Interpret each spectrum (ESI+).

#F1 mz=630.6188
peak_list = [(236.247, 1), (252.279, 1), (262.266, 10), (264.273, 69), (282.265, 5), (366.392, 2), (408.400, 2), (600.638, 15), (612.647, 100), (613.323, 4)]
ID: The ion is C42H80NO2+. This ion alone may not settle the call. Much of the strong signal is not assigned to this ion. RT 1489 s.

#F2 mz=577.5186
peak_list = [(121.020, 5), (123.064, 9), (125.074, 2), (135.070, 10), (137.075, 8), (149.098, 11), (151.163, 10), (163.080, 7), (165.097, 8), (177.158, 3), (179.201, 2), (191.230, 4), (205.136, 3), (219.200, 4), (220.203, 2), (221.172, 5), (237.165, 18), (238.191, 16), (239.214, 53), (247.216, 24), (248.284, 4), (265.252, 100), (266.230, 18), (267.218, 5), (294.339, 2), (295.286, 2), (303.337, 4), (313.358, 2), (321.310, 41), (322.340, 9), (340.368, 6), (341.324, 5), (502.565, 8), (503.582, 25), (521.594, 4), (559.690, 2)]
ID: Main product ions: 265.252 C18H33O+, 237.165 C18H21+. Tentative composition C37H69O4+. RT 1524 s.

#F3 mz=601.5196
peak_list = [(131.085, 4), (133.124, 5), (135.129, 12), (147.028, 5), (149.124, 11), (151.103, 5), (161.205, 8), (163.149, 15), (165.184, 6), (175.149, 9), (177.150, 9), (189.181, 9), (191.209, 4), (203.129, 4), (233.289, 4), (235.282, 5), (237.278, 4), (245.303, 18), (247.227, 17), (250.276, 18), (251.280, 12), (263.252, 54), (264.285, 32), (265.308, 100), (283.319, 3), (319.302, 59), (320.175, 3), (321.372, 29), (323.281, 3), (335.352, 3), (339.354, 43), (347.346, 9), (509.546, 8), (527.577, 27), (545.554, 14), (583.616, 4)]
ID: Fragments: 247.227 C14H31O3+, 177.150 C9H21O3+, 175.149 C13H19+, 163.149 C12H19+. Tentative composition C39H69O4+. Much of the strong signal is not assigned to this ion. RT 1509 s.

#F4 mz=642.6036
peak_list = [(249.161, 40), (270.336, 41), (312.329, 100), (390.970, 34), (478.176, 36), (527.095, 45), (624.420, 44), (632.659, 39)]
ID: Tentative composition C39H80NO5+. RT 1521 s.

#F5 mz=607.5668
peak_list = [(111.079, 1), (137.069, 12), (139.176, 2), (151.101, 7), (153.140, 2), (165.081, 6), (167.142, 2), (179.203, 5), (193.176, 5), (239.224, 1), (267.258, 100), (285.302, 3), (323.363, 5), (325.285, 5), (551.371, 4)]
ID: The ion is C39H75O4+. A better scan would help confirm this. RT 1518 s.

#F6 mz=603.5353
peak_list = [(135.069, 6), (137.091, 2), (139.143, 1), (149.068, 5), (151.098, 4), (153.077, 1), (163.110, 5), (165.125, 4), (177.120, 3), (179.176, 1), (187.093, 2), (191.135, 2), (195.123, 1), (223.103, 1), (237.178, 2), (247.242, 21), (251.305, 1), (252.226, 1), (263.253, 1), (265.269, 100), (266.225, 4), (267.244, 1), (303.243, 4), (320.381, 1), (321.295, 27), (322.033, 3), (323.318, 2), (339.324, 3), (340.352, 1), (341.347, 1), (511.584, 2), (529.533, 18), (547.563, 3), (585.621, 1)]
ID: Tentative composition C39H71O4+. Much of the strong signal is not assigned to this ion. RT 1526 s.

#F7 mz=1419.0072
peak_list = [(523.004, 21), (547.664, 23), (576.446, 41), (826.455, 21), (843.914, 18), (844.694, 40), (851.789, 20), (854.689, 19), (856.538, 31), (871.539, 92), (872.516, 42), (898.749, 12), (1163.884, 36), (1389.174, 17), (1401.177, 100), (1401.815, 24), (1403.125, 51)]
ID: Tentative composition C77H146NO17P2+. Much of the strong signal is not assigned to this ion. RT 1514 s.

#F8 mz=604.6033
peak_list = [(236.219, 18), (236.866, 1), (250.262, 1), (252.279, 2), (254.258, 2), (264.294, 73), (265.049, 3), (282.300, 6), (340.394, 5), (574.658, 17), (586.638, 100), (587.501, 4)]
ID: The ion is C40H78NO2+. A better scan would help confirm this. Much of the strong signal is not assigned to this ion. RT 1487 s.

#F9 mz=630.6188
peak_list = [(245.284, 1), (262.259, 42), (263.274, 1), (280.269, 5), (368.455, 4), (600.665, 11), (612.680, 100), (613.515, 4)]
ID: Tentative composition C42H80NO2+. Much of the strong signal is not assigned to this ion. RT 1507 s.

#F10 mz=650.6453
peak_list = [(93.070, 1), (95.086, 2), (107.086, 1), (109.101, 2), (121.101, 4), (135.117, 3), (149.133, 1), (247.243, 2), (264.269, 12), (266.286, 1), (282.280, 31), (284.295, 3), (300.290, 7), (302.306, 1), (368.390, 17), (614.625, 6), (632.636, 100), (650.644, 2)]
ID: Assigned ions: 632.636 C42H82NO2+, 614.625 C42H80NO+, 368.390 C24H50NO+, 300.290 C18H38NO2+, 282.280 C18H36NO+, 264.269 C18H34N+. A weak lead: Cer 42:1;O2, C42H83NO3, [M+H]+. RT 1519 s.

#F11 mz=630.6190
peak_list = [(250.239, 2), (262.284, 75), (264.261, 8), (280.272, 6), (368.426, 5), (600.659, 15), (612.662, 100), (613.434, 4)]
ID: The ion is C42H80NO2+. A better scan would help confirm this. Much of the strong signal is not assigned to this ion. RT 1498 s.

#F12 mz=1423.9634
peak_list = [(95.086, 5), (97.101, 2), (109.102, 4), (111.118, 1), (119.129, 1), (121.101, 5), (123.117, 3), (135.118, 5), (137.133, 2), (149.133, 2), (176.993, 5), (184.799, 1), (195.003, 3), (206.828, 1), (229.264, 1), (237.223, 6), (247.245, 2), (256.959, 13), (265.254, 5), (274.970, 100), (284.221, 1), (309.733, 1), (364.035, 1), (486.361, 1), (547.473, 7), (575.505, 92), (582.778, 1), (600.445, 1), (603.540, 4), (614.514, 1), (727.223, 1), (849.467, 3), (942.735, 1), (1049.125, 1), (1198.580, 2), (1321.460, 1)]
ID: Main product ions: 274.970 C3H10NaO9P2+, 256.959 C3H8NaO8P2+. A weak lead: CL 68:4, C77H142O17P2, [M+Na]+. RT 1498 s.

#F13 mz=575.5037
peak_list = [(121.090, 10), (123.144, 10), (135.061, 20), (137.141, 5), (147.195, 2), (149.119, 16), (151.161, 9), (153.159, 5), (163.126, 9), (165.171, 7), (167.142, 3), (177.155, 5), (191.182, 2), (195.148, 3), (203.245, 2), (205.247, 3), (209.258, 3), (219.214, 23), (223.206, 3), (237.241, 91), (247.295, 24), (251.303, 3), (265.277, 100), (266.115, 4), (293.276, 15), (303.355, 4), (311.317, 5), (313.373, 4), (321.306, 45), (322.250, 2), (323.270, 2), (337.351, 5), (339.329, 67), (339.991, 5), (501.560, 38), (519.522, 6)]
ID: Tentative composition C37H67O4+. A better scan would help confirm this. Much of the strong signal is not assigned to this ion. RT 1528 s.

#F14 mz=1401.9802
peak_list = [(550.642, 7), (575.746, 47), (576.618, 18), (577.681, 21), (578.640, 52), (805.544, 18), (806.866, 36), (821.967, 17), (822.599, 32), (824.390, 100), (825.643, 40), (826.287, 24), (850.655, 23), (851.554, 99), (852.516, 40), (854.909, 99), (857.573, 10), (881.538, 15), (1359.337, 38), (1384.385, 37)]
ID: Tentative composition C77H143O17P2+. This ion alone may not settle the call. Much of the strong signal is not assigned to this ion. RT 1513 s.

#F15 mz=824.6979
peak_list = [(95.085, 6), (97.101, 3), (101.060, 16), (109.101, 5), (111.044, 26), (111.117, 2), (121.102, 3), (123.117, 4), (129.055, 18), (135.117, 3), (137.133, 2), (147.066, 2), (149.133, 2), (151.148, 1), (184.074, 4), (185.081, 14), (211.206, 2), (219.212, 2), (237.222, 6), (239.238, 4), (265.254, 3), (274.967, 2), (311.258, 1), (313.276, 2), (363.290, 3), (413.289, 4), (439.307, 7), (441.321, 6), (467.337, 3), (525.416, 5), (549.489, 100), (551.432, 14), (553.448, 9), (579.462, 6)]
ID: Tentative composition C49H94NO8+. RT 1517 s.

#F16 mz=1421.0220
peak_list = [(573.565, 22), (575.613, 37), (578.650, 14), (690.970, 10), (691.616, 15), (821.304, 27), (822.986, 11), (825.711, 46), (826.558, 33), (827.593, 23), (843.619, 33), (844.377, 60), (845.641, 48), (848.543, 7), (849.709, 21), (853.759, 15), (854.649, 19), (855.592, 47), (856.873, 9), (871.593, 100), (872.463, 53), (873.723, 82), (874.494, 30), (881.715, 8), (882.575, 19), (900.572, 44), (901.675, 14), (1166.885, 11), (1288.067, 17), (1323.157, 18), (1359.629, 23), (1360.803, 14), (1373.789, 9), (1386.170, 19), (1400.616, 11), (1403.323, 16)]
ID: Tentative composition C77H148NO17P2+. This ion alone may not settle the call. Much of the strong signal is not assigned to this ion. RT 1524 s.

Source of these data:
Sample origin: Homo sapiens
Instrument: LTQ Orbitrap Velos
Study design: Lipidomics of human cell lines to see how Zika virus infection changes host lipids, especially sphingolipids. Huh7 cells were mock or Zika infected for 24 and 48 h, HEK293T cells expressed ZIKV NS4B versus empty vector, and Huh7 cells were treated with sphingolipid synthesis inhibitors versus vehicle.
Strain: Huh7 cell line
Material: cultured cells (lipid extract)
Time: 72 h
Method: positive ion mode lipidomics, LC-MS/MS
Treatment: vehicle (DMSO)
Project: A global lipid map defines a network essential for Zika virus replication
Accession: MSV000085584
